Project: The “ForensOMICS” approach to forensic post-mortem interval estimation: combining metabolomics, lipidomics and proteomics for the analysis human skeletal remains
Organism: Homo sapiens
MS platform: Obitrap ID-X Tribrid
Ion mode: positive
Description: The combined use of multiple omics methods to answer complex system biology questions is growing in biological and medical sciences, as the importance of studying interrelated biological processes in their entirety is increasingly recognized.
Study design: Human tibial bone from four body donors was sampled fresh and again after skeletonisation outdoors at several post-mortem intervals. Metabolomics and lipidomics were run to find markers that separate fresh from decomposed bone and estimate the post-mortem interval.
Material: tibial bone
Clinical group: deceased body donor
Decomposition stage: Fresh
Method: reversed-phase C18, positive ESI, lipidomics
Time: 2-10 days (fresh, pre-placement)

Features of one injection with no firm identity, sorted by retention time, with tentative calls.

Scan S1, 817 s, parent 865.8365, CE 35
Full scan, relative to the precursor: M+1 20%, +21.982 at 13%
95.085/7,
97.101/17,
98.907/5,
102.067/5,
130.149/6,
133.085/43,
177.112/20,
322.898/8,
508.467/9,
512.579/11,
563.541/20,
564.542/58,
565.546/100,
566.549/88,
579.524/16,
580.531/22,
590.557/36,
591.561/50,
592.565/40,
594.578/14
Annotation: Best ion formula, uncertain: C55H110NO5+. What was isolated is the M+1 isotope of that ion.

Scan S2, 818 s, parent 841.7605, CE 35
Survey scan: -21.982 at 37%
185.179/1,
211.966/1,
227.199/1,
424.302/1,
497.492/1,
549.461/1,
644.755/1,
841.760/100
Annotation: Ion formula C53H102NaO5+; adduct and structure open. Another ion of the same compound would help confirm this.

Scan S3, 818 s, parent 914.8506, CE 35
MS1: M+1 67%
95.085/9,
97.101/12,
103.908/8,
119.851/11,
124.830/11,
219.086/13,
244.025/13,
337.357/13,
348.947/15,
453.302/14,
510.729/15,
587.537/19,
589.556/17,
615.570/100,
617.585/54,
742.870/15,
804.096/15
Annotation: Fragment formulas: 617.585 C41H77O3+, 615.570 C41H75O3+, 587.537 C39H71O3+, 97.101 C7H13+. Best ion formula, uncertain: C59H112NO5+. Estimated probability 0.56.
Possible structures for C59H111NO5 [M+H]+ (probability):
- CCCCCCC=CCC=CCCCCCCCCCC(=O)OCCCCCCC=CCCCCCCCCCC(=O)NC(CO)C(O)CCCCCCCCCCCCCCCCC 0.05
- CCCCCCC=CCC=CCCCCCCCC(=O)OCCCCCC=CCCCCCCCC(=O)NC(CO)C(O)CCCCCCCCCCCCCCCCCCCCCC 0.04
- CCCCCC=CCC=CCCCCCCCCCC(=O)OCCCCCCC=CCCCCCCCCCC(=O)NC(CO)C(O)CCCCCCCCCCCCCCCCCC 0.04
- CCCCCCC=CCC=CCCCCCCCCCC(=O)OCCCCCC=CCCCCCCCC(=O)NC(CO)C(O)CCCCCCCCCCCCCCCCCCCC 0.04
- CCCCCCC=CCC=CCCCCCCCC(=O)OCCCCCCC=CCCCCCCCCCC(=O)NC(CO)C(O)CCCCCCCCCCCCCCCCCCC 0.03
- none of these 0.80

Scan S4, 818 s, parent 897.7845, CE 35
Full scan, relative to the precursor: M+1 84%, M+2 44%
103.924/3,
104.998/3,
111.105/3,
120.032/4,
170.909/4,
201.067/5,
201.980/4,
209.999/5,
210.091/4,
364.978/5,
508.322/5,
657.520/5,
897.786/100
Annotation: Best ion formula, uncertain: C56H106NaO6+. Another ion of the same compound would help confirm this.

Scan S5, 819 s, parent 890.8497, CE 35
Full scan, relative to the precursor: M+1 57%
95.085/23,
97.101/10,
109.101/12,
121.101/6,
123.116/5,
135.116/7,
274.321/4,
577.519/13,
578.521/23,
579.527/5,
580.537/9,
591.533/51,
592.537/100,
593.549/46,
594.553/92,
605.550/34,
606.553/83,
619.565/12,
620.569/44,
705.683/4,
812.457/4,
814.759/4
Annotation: Ion formula C57H112NO5+; adduct and structure open. A better scan would help confirm this.

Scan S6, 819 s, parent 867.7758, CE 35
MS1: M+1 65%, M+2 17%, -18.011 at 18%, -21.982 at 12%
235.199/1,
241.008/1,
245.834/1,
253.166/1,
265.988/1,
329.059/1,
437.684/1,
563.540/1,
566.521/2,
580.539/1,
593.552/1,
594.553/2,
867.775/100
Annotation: Ion formula C55H104NaO5+; adduct and structure open. Another ion of the same compound would help confirm this.

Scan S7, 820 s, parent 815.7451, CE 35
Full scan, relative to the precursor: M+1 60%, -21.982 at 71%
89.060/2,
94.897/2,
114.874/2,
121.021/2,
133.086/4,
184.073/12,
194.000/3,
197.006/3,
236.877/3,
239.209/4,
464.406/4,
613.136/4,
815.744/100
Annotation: Fragments with one fitting formula: 89.060 C4H9O2+. No confident formula. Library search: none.

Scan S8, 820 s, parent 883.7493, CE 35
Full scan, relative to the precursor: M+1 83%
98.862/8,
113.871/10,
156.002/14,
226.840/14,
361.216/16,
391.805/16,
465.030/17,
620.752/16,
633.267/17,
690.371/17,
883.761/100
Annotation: Best ion formula, uncertain: C55H104KO5+. Another ion of the same compound would help confirm this.

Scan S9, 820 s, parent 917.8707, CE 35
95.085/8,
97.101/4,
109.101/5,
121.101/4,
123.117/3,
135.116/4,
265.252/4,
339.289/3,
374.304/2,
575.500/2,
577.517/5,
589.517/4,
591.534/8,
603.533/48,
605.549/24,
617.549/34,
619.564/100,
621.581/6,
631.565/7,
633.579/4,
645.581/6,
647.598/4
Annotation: Best ion formula, uncertain: C59H114NO5+.

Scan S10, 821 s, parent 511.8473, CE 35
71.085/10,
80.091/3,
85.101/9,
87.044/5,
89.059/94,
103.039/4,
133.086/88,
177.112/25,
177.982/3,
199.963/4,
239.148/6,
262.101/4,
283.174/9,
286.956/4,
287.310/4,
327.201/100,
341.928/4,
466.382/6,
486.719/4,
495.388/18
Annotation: Fragments with one fitting formula: 89.059 C4H9O2+, 85.101 C6H13+, 71.085 C5H11+. No confident formula. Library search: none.

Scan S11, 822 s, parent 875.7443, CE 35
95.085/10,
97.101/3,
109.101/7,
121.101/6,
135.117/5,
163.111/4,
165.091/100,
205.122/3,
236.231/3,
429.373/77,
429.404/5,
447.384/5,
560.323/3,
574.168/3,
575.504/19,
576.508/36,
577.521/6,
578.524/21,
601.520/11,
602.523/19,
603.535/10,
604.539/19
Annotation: Fragments with one fitting formula: 165.091 C10H13O2+, 121.101 C9H13+, 109.101 C8H13+, 95.085 C7H11+. No confident formula. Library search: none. The spectrum may be mixed.

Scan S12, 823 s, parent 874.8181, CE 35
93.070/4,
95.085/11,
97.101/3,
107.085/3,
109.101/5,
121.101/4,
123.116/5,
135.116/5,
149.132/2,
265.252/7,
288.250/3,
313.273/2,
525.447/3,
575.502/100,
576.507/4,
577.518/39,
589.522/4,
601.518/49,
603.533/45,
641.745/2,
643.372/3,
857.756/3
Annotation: Best ion formula, uncertain: C56H108NO5+.

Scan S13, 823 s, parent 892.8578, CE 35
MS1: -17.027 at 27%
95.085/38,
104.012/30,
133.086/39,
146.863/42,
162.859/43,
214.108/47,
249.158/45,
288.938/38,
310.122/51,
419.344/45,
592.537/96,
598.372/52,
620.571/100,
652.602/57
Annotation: Best ion formula, uncertain: C57H112NO5+. What was isolated is the M+2 isotope of that ion.

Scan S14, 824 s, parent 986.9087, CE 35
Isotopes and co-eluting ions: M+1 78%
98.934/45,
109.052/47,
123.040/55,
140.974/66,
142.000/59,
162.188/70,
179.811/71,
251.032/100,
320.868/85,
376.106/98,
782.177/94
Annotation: Best ion formula, uncertain: C63H120NO6+. Much of the strong signal is not assigned to this ion.

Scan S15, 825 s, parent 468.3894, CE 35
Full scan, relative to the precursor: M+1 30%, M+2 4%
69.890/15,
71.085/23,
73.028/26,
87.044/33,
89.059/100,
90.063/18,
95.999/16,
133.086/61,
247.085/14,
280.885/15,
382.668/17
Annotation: Ion C24H54NO7+, likely [M+NH4]+ of C24H50O7; structure open. A better scan would help confirm this. Estimated probability 0.72.
Possible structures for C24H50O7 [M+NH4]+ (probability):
- Hexaethylene glycol monododecyl ether, CCCCCCCCCCCCOCCOCCOCCOCCOCCOCCO 0.37
- none of these 0.63
